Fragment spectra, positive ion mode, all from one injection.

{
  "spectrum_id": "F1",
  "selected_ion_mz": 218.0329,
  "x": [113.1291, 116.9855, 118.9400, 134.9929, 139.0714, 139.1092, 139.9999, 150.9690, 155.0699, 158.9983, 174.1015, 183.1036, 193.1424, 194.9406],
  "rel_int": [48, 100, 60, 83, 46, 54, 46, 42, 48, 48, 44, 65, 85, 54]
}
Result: Unknown. It comes off at 2.0 min.

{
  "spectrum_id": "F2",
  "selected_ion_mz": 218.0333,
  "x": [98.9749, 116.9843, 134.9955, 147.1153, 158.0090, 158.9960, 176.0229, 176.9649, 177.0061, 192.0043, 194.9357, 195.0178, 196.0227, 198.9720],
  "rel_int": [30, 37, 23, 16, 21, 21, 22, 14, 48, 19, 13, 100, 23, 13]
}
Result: Precursor loses C2H2O to 176.0229. It comes off at 1.4 min.

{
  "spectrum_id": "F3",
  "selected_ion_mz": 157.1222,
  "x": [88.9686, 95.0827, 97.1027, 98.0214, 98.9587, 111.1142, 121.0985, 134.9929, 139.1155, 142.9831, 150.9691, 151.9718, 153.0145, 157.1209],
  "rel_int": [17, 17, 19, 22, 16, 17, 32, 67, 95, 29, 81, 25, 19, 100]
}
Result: C9H17O2+; most likely C9H16O2 as [M+H]+. No structure assigned. Much of the strong signal is not assigned to this ion. It comes off at 1.1 min.

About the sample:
MS platform: maXis
Run type: blank
Project: CalTech murine model autism study
Repository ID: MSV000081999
